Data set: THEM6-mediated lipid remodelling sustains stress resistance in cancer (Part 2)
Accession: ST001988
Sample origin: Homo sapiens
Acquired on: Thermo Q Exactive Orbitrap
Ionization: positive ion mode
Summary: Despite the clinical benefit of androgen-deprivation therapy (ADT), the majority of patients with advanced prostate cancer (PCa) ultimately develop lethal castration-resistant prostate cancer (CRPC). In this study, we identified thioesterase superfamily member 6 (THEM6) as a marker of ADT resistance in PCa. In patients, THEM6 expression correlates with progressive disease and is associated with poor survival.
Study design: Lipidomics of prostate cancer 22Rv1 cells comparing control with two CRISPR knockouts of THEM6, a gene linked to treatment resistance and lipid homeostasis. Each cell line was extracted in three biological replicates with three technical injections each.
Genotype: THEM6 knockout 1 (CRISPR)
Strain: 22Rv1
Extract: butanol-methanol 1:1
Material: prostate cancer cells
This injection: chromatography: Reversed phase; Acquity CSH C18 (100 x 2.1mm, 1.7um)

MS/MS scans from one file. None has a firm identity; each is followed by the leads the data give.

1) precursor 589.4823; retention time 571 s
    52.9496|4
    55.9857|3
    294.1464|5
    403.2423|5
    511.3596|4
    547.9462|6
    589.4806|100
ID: Ion formula C35H66NaO5+; adduct and structure open. This ion alone may not settle the call.

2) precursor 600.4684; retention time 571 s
    85.0571|10
    89.0595|86 C4H9O2+
    133.0863|100 C6H13O3+
    177.1124|52 C8H17O4+
    230.8918|12
    367.8578|14
    386.8381|48
    404.8487|90
    415.2517|27
    447.0441|13
ID: [M+NH4]+ of C30H62O10; probably Polidocanol, CCCCCCCCCCCCOCCOCCOCCOCCOCCOCCOCCOCCOCCO or a near isomer. Likely class: Organooxygen compounds.
Possible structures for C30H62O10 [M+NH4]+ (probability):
0.87 Polidocanol, CCCCCCCCCCCCOCCOCCOCCOCCOCCOCCOCCOCCOCCO
0.13 other

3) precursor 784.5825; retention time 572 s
    62.9465|5
    86.0965|29 C5H12N+
    95.9361|6
    107.1164|5
    130.8859|5
    146.9818|85 C2H5NaO4P+
    184.0732|100
    245.9035|6
    269.7550|7
    286.7563|7
    579.5365|12 C37H71O4+
    601.5137|36
    725.5068|44 C39H75NaO8P+ loss of C3H9N
    784.5804|37 precursor
ID: Best ion formula, uncertain: C42H84NNaO8P+.

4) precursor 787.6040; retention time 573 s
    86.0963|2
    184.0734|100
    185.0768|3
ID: Ion formula C44H85NO8P+; adduct and structure open. Likely class: Glycerophospholipids. What was isolated is the M+1 isotope of that ion.

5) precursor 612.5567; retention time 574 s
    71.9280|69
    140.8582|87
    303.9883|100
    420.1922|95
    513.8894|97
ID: Best ion formula, uncertain: C37H74NO5+. Much of the strong signal is not assigned to this ion.

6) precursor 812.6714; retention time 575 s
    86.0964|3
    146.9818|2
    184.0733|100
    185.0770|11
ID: Likely the lipid SM 42:3;O2 (C47H91N2O6P, [M+H]+). What was isolated is the M+1 isotope of that ion.

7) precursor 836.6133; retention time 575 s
    59.0492|15 C3H7O+
    82.8753|14
    86.0966|26 C5H12N+
    146.9820|100 C2H5NaO4P+
    184.0726|16
    326.4024|16
    631.5673|19 C41H75O4+
    653.5418|63
    777.5416|24 C43H79NaO8P+ loss of C3H9N
    836.6084|31 precursor
ID: A weak lead: PC 38:2, C46H88NO8P, [M+Na]+. This scan alone may not settle the call.

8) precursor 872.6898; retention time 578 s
    184.0733|100 C5H15NO4P+
    332.8480|4
    337.9418|5
    371.3069|5
    399.1699|5
    400.0821|5
    594.4384|5
    814.6294|8
ID: Best ion formula, uncertain: C53H95NO6P+.

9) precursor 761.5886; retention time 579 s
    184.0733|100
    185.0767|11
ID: Likely the lipid PC 34:1 (C42H82NO8P, [M+H]+). What was isolated is the M+1 isotope of that ion.

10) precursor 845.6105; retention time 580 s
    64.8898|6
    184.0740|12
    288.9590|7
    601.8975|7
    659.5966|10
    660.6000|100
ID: Ion formula C46H87NO10P+; adduct and structure open. What was isolated is the M+1 isotope of that ion.

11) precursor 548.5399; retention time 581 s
    252.2684|13 C17H34N+
    264.2686|100 C18H34N+
    282.2790|16 C18H36NO+
    548.5398|8 precursor
ID: Likely the lipid Cer 36:1;O2 (C36H71NO3, [M+H-H2O]+).

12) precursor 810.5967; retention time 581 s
    86.0965|34 C5H12N+
    134.9651|2
    136.0856|2
    146.9817|100 C2H5NaO4P+
    184.0733|63
    231.1448|2
    264.2718|2
    467.2556|4
    605.5519|24 C39H73O4+
    627.4316|5
    627.5315|88 C39H72NaO4+
    751.5229|51 C41H77NaO8P+ loss of C3H9N
    810.5978|50 precursor
ID: Likely the lipid PC 36:1 (C44H86NO8P, [M+Na]+). This ion alone may not settle the call.

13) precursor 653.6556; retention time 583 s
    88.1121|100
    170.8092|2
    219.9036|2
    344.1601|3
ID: By mass alone: 88.1121 C5H14N+. Tentative formulas, best first: C41H85N2O3+, score 0.46. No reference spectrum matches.

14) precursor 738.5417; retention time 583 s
    53.9709|38
    64.9232|55
    85.1173|48
    126.1172|49
    164.0082|95 C2H8NNaO4P+
    302.3052|56 C18H40NO2+
    673.7546|60
    695.5014|100 C38H73NaO7P+ loss of C2H5N
ID: Best ion formula, uncertain: C40H78NNaO7P+.

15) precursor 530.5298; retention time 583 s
    84.5815|3
    95.0778|4
    186.6973|4
    200.4888|4
    204.2779|5
    264.2689|100 C18H34N+
    268.5654|4
    524.4422|5
ID: Ion formula C36H68NO+; adduct and structure open.

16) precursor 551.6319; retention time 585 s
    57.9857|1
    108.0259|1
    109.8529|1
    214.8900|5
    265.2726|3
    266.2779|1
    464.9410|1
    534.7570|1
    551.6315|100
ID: Reads as inorganic or metal-containing ion.

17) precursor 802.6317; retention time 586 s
    81.8064|2
    129.2205|2
    184.0733|100 C5H15NO4P+
ID: Likely the lipid PC 37:1 (C45H88NO8P, [M+H]+). This scan alone may not settle the call.

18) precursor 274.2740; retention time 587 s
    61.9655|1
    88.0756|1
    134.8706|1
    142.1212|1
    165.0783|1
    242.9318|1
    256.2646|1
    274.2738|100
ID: Ion formula C16H36NO2+; adduct and structure open.

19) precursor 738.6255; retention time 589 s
    57.0152|4
    62.9920|4
    83.8741|5
    148.8370|5
    203.9907|4
    252.2683|7 C17H34N+
    264.2688|100 C18H34N+
    282.2778|6
    289.1487|4
    367.9669|5
    370.8241|5
    501.2091|5
    576.5659|8
    738.6212|9 precursor
ID: A weak lead: HexCer 38:1;O2, C44H85NO8, [M+H-H2O]+. This ion alone may not settle the call.

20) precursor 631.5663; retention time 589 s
    57.0700|6 C4H9+
    65.0463|6
    66.9939|7
    81.0698|17 C6H9+
    83.0856|8 C6H11+
    89.9390|7
    95.0855|14 C7H11+
    97.1011|12 C7H13+
    424.0237|7
    469.3697|7
    631.5664|100 precursor
ID: Best ion formula, uncertain: C41H75O4+.

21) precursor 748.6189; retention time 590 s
    57.0702|3
    71.0857|3
    81.0699|3
    83.0856|3
    85.1012|2
    95.0855|4 C7H11+
    97.1012|3
    109.1012|3
    184.0733|16 C5H15NO4P+
    266.2556|2
    605.5503|8 C39H73O4+
    606.5538|15
    607.5569|100
ID: Likely formula C42H86NO7P ([M+H]+, ion C42H87NO7P+).

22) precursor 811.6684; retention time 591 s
    86.0965|2
    184.0734|100 C5H15NO4P+
ID: Likely formula C47H91N2O6P ([M+H]+, ion C47H92N2O6P+). Likely class: Sphingolipids.

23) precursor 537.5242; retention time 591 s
    57.0338|33 C3H5O+
    57.0703|77 C4H9+
    71.0857|100 C5H11+
    83.0854|4
    85.1013|66 C6H13+
    95.0853|5 C7H11+
    97.1014|6 C7H13+
    99.1166|16 C7H15+
    192.2457|4
    534.4633|4
    537.5176|23
ID: Best ion formula, uncertain: C35H69O3+.

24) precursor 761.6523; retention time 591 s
    86.0965|2
    184.0734|100 C5H15NO4P+
    185.0774|3
    606.5574|2
ID: Likely formula C43H89N2O6P ([M+H]+, ion C43H90N2O6P+).

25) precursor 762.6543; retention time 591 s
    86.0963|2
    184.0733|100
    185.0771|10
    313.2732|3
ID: Likely the lipid SM 38:0;O2 (C43H89N2O6P, [M+H]+). What was isolated is the M+1 isotope of that ion.

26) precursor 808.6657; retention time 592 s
    134.0713|2
    250.2537|7 C17H32N+
    262.2528|100 C18H32N+
    280.2638|8 C18H34NO+
    549.9647|2
    610.5859|8
    628.5972|16
    790.6511|10
ID: A weak lead: HexCer 42:3;O2, C48H89NO8, [M+H]+.

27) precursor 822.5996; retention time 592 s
    119.0854|4 C9H11+
    149.1336|4
    184.0733|100 C5H15NO4P+
    395.3526|28 C25H47O3+
    681.5822|48 C45H77O4+
ID: Best ion formula, uncertain: C47H85NO8P+.

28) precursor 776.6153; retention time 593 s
    59.0607|13
    60.0811|4
    86.0963|2
    184.0733|100 C5H15NO4P+
    776.6149|3 precursor
ID: Likely formula C43H86NO8P ([M+H]+, ion C43H87NO8P+).

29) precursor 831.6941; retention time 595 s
    184.0733|100 C5H15NO4P+
ID: Likely formula C47H95N2O7P ([M+H]+, ion C47H96N2O7P+).
